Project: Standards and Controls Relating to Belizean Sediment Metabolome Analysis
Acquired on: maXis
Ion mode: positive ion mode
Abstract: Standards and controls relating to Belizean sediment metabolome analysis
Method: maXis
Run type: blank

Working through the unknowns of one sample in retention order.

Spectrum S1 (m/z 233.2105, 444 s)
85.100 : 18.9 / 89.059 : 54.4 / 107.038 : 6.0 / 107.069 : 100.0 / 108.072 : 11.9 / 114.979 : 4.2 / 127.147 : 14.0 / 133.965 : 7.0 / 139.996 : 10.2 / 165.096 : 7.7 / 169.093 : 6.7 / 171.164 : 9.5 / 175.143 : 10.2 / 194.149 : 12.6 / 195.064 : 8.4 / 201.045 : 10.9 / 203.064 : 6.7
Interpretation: Best ion formula, uncertain: C13H29O3+. This spectrum alone may not be enough to confirm it. Confidence 0.84.
Candidates for C13H28O3 [M+H]+, with the chance of each: 2-(2-nonoxyethoxy)ethanol, CCCCCCCCCOCCOCCO 0.19; 2-[2-(7-methyloctoxy)ethoxy]ethanol, CC(C)CCCCCCOCCOCCO 0.07; something else 0.74
Peak formulas, by exact mass: 127.147 = C9H19+; 107.069 = C4H11O3+; 85.100 = C6H13+

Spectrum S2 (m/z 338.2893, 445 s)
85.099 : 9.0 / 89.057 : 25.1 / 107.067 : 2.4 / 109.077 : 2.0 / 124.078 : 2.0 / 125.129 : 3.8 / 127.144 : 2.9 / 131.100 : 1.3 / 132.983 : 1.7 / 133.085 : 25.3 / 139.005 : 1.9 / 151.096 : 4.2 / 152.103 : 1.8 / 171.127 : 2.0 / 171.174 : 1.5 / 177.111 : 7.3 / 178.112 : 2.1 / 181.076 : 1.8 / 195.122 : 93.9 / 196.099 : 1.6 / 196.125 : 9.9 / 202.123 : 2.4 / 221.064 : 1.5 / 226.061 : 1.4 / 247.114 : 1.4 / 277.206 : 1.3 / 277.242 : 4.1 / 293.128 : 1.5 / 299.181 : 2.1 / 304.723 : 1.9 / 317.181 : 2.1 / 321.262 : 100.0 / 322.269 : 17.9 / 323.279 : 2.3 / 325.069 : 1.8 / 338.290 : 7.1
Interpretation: Ion formula C17H40NO5+; adduct and structure open. Another ion of the same compound would help confirm this.

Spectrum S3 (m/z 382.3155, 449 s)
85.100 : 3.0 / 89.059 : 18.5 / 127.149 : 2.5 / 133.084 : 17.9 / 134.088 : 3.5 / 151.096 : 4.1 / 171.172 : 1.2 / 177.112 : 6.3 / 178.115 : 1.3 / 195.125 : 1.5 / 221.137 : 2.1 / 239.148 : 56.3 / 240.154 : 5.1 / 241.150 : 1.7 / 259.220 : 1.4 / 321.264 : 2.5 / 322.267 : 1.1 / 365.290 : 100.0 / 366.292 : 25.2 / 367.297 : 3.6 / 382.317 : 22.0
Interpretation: Ion formula C19H44NO6+; adduct and structure open. Another ion of the same compound would help confirm this.

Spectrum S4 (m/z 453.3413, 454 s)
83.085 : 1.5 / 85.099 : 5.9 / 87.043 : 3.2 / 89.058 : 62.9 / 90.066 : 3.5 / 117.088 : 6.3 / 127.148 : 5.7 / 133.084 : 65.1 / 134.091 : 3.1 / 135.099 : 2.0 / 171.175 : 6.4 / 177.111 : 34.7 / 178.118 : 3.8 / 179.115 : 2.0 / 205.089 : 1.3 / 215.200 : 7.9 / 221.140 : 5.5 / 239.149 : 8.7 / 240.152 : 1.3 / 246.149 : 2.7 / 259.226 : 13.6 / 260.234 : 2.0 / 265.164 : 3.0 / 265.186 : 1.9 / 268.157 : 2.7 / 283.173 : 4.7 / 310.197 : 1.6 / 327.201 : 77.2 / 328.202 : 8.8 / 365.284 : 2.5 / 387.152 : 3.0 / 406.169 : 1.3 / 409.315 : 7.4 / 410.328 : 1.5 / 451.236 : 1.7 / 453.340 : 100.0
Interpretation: Best ion formula, uncertain: C23H49O8+. Another ion of the same compound would help confirm this.

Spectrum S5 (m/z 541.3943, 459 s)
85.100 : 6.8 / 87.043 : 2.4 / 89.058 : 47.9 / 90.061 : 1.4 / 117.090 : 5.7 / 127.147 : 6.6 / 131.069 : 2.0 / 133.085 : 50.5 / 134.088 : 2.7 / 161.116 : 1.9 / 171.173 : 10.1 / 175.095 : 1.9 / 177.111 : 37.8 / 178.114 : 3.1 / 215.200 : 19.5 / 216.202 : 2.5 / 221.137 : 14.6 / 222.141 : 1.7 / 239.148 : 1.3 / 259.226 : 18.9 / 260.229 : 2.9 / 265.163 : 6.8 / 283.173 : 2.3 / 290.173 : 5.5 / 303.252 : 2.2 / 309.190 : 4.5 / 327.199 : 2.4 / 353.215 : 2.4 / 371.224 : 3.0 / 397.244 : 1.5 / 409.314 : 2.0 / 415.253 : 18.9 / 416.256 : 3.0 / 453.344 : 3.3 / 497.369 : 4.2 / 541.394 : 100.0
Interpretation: Best ion formula, uncertain: C27H57O10+. Another ion of the same compound would help confirm this. Confidence 0.89.
Peak formulas, by exact mass: 541.394 = precursor; 371.224 = C16H35O9+; 353.215 = C16H33O8+; 327.199 = C14H31O8+; 309.190 = C14H29O7+; 303.252 = C17H35O4+; 283.173 = C12H27O7+; 265.163 = C12H25O6+; 259.226 = C15H31O3+; 221.137 = C10H21O5+; 171.173 = C11H23O+; 133.085 = C6H13O3+; 127.147 = C9H19+; 117.090 = C6H13O2+; 89.058 = C4H9O2+; 87.043 = C4H7O2+; 85.100 = C6H13+

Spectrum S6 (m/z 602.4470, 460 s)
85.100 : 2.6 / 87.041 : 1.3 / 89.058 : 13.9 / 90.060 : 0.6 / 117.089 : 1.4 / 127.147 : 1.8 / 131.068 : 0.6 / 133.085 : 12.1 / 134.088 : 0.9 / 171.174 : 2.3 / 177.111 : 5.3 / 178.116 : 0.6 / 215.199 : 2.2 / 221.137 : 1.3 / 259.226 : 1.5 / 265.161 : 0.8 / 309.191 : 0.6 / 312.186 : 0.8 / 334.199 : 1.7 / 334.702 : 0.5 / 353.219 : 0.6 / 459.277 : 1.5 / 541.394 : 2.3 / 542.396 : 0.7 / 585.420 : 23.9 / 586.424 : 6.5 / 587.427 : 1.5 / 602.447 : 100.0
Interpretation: Ion formula C29H64NO11+; adduct and structure open. Likely class: Organooxygen compounds. Confidence 0.97.
Peak formulas, by exact mass: 602.447 = precursor; 459.277 = C20H43O11+; 259.226 = C15H31O3+; 221.137 = C10H21O5+; 215.199 = C13H27O2+; 171.174 = C11H23O+; 133.085 = C6H13O3+; 127.147 = C9H19+; 117.089 = C6H13O2+; 89.058 = C4H9O2+; 85.100 = C6H13+

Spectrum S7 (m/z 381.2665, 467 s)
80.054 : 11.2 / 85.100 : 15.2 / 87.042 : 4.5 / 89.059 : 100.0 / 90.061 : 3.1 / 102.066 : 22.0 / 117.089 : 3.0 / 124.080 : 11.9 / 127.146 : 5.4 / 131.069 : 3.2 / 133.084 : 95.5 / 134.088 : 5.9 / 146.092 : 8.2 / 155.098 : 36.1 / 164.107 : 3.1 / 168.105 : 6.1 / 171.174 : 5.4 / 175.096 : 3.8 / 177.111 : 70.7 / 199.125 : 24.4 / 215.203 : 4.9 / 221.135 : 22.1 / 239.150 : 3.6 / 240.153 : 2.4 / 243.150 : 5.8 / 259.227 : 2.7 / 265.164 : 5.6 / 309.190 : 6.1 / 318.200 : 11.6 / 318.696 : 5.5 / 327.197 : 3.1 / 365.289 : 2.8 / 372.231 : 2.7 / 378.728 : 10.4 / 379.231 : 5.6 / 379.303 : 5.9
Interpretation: Small ions: 89.059 C4H9O2+, 85.100 C6H13+.

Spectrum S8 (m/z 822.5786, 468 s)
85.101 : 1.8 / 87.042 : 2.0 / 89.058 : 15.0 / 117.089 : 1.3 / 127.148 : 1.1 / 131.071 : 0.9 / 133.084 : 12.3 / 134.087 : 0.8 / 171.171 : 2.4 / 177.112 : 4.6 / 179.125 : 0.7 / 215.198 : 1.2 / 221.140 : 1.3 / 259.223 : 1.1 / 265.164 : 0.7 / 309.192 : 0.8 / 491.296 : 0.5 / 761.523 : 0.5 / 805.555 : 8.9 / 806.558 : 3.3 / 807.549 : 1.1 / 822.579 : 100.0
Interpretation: Small ions: 127.148 C9H19+, 85.101 C6H13+.

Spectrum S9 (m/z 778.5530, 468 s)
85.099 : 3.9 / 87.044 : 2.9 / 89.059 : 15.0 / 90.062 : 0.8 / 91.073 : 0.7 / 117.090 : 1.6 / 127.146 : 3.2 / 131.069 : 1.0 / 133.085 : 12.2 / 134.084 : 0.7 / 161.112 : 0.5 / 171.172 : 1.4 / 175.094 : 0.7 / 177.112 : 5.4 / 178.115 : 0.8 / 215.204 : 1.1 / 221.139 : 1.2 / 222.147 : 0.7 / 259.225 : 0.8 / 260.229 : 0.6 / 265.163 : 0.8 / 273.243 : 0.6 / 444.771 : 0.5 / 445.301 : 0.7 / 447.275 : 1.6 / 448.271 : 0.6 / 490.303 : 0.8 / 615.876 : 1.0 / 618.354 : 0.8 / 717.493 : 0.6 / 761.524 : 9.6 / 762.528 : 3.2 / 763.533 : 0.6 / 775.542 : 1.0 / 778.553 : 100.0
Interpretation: Precursor loses NH3 to 761.524. Small ions: 133.085 C6H13O3+, 89.059 C4H9O2+, 87.044 C4H7O2+.

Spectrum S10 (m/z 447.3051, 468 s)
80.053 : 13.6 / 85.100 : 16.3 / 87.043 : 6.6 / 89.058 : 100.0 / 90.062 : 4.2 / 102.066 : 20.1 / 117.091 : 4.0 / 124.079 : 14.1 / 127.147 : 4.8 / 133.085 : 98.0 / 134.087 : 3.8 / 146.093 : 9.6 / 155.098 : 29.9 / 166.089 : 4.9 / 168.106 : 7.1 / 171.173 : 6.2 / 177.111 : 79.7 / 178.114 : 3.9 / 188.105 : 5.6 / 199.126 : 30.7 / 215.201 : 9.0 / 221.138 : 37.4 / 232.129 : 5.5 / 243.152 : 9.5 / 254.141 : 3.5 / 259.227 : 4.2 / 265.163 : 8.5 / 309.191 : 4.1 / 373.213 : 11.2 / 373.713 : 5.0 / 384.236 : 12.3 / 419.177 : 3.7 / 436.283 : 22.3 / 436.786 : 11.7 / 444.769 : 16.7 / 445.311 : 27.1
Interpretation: Small ions: 171.173 C11H23O+, 133.085 C6H13O3+, 89.058 C4H9O2+, 87.043 C4H7O2+. Tentative formulas, best first: C22H43N2O7+ (score 0.09, explains 44%).

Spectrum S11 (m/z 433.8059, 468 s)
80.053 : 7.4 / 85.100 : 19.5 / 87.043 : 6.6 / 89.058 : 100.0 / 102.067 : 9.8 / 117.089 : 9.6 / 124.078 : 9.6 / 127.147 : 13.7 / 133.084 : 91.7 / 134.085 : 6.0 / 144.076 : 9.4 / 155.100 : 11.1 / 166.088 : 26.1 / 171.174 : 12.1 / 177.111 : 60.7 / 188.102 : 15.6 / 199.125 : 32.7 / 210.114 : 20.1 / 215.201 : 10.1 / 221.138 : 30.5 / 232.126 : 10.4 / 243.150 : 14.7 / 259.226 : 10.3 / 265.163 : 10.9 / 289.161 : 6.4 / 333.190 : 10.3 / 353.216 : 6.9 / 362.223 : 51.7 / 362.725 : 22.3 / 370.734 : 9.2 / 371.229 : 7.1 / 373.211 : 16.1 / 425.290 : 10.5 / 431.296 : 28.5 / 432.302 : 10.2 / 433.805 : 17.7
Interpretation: Small ions: 171.174 C11H23O+, 144.076 C5H10N3O2+, 127.147 C9H19+, 87.043 C4H7O2+, 85.100 C6H13+.

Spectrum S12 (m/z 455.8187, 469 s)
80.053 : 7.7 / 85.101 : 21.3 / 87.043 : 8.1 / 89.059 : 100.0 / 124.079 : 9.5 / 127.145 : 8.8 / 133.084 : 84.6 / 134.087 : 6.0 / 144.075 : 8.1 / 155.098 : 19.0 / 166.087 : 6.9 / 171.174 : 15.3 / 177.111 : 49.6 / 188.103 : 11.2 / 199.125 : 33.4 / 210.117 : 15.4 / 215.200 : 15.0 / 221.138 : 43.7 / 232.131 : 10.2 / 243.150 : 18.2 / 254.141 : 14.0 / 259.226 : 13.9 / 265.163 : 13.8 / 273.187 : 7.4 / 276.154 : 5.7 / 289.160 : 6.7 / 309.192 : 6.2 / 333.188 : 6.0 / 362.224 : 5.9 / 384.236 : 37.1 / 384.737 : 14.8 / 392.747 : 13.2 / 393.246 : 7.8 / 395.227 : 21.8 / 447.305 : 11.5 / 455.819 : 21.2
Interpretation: Small ions: 144.075 C5H10N3O2+, 89.059 C4H9O2+, 87.043 C4H7O2+, 85.101 C6H13+.

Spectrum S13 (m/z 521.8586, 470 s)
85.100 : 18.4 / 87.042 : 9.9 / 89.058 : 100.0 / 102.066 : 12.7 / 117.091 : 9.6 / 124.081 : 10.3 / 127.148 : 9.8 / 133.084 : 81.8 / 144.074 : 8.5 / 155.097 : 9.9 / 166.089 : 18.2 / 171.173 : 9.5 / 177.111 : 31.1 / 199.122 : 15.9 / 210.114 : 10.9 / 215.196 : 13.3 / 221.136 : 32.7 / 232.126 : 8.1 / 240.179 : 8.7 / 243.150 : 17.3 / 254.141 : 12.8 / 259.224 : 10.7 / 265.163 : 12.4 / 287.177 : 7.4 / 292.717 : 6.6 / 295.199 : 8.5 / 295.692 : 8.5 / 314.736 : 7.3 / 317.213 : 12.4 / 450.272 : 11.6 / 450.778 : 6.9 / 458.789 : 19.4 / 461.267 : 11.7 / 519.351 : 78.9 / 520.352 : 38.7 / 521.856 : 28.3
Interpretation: Small ions: 127.148 C9H19+, 85.100 C6H13+.

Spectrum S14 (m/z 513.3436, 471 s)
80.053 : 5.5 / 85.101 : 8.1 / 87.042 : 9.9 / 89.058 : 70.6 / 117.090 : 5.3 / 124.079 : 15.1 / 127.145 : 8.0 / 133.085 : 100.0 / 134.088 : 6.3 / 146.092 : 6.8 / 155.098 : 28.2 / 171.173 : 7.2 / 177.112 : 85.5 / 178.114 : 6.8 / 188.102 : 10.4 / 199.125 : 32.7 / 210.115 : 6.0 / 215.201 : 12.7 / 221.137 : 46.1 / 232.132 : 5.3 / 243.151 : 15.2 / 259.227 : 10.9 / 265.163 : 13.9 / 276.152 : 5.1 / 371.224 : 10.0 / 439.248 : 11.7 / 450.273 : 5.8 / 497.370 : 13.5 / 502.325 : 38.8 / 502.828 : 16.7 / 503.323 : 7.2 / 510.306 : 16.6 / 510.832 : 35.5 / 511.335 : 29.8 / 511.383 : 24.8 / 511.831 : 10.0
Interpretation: Small ions: 171.173 C11H23O+, 133.085 C6H13O3+, 85.101 C6H13+.

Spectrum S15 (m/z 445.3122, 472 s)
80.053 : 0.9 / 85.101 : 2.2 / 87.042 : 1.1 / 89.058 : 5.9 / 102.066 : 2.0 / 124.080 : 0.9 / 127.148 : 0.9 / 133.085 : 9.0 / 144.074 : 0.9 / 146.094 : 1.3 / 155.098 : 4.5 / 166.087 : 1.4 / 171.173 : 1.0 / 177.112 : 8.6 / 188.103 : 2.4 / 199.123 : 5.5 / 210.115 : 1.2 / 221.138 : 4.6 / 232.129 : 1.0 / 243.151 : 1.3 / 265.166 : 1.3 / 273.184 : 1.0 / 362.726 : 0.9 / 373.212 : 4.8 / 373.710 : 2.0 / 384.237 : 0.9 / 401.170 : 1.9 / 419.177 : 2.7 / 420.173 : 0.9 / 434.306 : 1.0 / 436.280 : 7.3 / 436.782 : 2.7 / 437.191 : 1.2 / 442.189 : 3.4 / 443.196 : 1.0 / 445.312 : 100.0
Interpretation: Best ion formula, uncertain: C22H46NaO7+. Another ion of the same compound would help confirm this.

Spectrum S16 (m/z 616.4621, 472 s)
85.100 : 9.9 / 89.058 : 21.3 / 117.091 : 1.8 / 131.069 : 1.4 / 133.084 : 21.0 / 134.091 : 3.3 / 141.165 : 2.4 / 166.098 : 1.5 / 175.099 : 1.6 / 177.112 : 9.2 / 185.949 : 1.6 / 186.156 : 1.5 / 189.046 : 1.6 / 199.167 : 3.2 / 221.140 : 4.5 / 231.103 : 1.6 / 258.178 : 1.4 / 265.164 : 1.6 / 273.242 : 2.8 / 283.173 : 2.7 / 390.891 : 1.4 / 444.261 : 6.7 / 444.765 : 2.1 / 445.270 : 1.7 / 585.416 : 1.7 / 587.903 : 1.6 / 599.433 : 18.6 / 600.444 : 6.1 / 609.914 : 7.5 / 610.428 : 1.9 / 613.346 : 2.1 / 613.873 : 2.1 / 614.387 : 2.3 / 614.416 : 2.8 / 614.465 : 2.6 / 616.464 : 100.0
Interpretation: Precursor loses NH3 to 599.433. Small ions: 131.069 C6H11O3+, 117.091 C6H13O2+.
